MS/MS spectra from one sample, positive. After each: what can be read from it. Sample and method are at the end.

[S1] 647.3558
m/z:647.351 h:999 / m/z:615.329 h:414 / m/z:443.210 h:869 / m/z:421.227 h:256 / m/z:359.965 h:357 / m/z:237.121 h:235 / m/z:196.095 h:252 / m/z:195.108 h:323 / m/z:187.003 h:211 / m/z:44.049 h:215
Mass differences fit CH4O to 615.329. By mass alone: 44.049 C2H6N+. No confident formula. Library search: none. RT = 760 s

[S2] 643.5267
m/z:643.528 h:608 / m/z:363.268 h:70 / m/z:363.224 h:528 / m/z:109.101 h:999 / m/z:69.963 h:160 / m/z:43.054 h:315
By mass alone: 109.101 C8H13+, 43.054 C3H7+. No confident formula. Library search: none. RT = 991 s

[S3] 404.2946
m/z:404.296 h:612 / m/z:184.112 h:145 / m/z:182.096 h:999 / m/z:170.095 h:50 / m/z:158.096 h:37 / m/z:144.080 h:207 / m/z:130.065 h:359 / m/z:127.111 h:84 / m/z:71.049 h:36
Ion C28H38NO+, likely [M+H]+ of C28H37NO; structure open. (p = 0.83). RT = 810 s.
Annotated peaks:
- 127.111 C8H15O+
- 130.065 C9H8N+
- 144.080 C10H10N+
- 170.095 C12H12N+
- 182.096 C13H12N+
- 184.112 C13H14N+
- 404.296 precursor
Ranked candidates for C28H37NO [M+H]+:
- CC(C)(O)C1CC=C2C(CCC3(C)C2CCC2Cc4c([nH]c5ccccc45)C23C)C1, p=7%
- CC(C)=CC1CC2(C)C(CCC3(C)C2CCC2Cc4c([nH]c5ccccc45)C23C)O1, p=4%
- none of these, p=89%

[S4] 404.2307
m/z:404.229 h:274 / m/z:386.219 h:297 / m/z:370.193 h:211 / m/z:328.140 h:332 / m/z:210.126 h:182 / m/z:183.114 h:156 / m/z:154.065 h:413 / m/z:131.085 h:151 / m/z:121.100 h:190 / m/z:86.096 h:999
Mass differences fit H2O to 386.219. By mass alone: 131.085 C10H11+, 86.096 C5H12N+. Possible markers: 86.096 (leucine or isoleucine immonium). No confident formula. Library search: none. RT = 621 s

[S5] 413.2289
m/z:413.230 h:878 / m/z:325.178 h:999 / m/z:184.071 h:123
Ion formula probably C23H34NaO5+. (p = 0.90). RT = 648 s.
Annotated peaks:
- 325.178 C21H25O3+
- 413.230 precursor
Ranked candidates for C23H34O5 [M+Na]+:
- CC1C=C2C=CC(C)C(CCC3CC(O)CC(=O)O3)C2C(OC(=O)C(C)C)C1, p=47%
- none of these, p=53%

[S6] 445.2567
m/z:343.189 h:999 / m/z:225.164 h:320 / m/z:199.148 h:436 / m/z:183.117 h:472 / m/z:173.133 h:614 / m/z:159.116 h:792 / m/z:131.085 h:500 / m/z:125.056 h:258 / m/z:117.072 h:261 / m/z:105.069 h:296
By mass alone: 131.085 C10H11+, 105.069 C8H9+. No confident formula. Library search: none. RT = 611 s

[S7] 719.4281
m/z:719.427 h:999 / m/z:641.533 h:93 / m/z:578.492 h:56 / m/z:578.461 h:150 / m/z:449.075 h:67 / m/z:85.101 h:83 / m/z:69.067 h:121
Ion formula probably C42H64KO7+. This ion alone may not settle the call. RT = 951 s

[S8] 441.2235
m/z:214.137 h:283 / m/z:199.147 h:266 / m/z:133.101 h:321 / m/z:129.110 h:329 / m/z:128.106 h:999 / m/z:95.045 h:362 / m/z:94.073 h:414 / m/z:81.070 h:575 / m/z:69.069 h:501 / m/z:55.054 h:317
By mass alone: 133.101 C10H13+, 81.070 C6H9+, 69.069 C5H9+, 55.054 C4H7+. No confident formula. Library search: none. RT = 597 s

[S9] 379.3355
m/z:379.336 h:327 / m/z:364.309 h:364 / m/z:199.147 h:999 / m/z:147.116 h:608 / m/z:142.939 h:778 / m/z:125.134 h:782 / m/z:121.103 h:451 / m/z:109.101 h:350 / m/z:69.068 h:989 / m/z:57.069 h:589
Ion formula probably C28H43+. RT = 801 s

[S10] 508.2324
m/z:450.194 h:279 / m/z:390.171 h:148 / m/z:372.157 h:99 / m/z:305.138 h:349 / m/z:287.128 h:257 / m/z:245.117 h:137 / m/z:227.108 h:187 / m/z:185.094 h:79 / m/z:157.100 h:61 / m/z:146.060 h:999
Ion formula probably C29H34NO7+. (p = 0.79). RT = 702 s.
Annotated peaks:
- 146.060 C9H8NO+
- 245.117 C15H17O3+
- 287.128 C17H19O4+
- 305.138 C17H21O5+
- 372.157 C24H22NO3+

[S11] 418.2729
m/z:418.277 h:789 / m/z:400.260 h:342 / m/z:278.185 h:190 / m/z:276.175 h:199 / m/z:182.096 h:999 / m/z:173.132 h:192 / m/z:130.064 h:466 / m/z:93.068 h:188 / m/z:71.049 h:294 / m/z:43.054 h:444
By mass alone: 173.132 C13H17+, 43.054 C3H7+. No confident formula. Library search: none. RT = 736 s

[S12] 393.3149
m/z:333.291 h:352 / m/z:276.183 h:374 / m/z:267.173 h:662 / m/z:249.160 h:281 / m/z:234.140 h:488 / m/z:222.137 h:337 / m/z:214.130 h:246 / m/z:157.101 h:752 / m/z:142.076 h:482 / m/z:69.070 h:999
Ion formula probably C28H41O+. (p = 0.57). RT = 770 s.
Annotated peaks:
- 69.070 C5H9+
- 142.076 C11H10+•
- 157.101 C12H13+
- 234.140 C18H18+•
- 267.173 C19H23O+
Ranked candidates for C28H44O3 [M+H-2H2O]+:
- Ananstrep C, CC(C)C(C)C=CC(C)C1CCC2C3=C(CCC21C)C1(C)CCC(O)CC12OC2C3O, p=20%
- none of these, p=80%

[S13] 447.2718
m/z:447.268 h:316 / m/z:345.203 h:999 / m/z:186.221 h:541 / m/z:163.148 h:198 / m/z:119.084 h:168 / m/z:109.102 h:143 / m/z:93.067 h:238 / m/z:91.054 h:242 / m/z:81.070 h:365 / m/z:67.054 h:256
Ion formula probably C24H40NaO6+. (p = 0.77). RT = 646 s.
Annotated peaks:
- 67.054 C5H7+
- 81.070 C6H9+
- 91.054 C7H7+
- 109.102 C8H13+
- 163.148 C12H19+
- 345.203 C19H30NaO4+
- 447.268 precursor

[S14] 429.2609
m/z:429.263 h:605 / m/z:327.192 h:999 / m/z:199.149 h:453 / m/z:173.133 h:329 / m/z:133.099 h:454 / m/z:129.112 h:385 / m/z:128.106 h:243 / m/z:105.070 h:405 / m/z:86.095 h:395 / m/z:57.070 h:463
By mass alone: 128.106 C7H14NO+, 105.070 C8H9+, 57.070 C4H9+. No confident formula. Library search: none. RT = 700 s

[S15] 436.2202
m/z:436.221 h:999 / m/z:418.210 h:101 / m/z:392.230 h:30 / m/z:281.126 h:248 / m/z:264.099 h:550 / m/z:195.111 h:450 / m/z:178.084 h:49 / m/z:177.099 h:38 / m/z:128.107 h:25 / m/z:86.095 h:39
Mass differences fit H2O to 418.210. Ranked ion formulas (unconfirmed): C23H31N3NaO4+, score 0.29. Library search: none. RT = 629 s

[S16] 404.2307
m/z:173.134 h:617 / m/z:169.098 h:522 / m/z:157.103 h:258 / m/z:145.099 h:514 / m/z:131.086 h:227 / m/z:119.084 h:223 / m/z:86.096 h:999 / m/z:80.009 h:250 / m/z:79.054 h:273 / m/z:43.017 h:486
By mass alone: 86.096 C5H12N+, 79.054 C6H7+. Possible markers: 86.096 (leucine or isoleucine immonium). No confident formula. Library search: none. RT = 674 s

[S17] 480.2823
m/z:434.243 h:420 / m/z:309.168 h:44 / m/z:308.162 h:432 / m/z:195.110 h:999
Ranked ion formulas (unconfirmed): C26H39N3NaO4+, score 0.11. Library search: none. RT = 594 s

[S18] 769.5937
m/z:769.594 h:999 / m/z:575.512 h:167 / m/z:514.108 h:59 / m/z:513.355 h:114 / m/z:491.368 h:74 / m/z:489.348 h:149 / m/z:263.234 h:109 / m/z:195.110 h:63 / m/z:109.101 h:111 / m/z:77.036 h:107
Ion formula probably C46H82NaO7+. This scan alone may not settle the call. RT = 1072 s

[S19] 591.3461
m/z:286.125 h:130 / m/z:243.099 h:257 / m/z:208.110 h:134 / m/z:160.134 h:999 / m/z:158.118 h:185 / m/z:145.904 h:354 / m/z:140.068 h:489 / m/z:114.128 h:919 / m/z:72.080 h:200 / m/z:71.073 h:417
By mass alone: 114.128 C7H16N+, 72.080 C4H10N+. No confident formula. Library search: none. RT = 663 s

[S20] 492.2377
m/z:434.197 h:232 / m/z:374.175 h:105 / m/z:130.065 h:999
Ranked ion formulas (unconfirmed): C29H34NO6+, score 0.88. Assuming C29H34NO6+: peaks explained: 434.197 C26H28NO5+, 374.175 C24H24NO3+, 130.065 C9H8N+. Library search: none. RT = 702 s

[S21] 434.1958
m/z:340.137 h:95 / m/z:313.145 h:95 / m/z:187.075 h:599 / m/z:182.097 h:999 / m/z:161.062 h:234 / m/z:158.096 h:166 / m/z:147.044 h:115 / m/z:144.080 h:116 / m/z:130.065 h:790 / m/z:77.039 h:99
Ion formula probably C26H28NO5+. This scan alone may not settle the call. (p = 0.81). RT = 704 s.
Annotated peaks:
- 77.039 C6H5+
- 130.065 C9H8N+
- 144.080 C10H10N+
- 147.044 C9H7O2+
- 158.096 C11H12N+
- 187.075 C12H11O2+

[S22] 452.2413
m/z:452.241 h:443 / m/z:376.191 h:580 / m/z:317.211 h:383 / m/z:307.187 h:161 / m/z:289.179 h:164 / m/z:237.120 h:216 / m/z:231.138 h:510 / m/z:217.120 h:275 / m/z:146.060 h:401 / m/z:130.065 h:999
Ion formula probably C27H34NO5+. This scan alone may not settle the call. (p = 0.79). RT = 683 s.
Annotated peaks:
- 130.065 C9H8N+
- 146.060 C9H8NO+
- 231.138 C15H19O2+
- 289.179 C18H25O3+
- 317.211 C20H29O3+
- 376.191 C24H26NO3+
- 452.241 precursor

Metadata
Organism: Aspergillus section Flavi
MS platform: Agilent Quadrupole Time-of-Flight LC/MS
Medium: Czapek yeast agar (CYA)
Material: agar culture plugs
Extract: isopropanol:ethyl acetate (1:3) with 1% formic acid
Time: 7 days
Title: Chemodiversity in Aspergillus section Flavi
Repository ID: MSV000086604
